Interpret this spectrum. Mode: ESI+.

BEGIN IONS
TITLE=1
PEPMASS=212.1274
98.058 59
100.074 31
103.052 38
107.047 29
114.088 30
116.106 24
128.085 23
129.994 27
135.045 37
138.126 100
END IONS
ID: Ion formula probably C11H18NO3+. Some main peaks are unassigned, so the spectrum may be mixed. RT 1.6 min.

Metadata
Organism or sample type: Xenorhabdus
MS platform: impact
Preparation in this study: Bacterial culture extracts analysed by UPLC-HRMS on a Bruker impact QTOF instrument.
Data set: Xenorhabdus Photorhabdus GoetheUni
Tags: Xenorhabdus, Photorhabus
Repository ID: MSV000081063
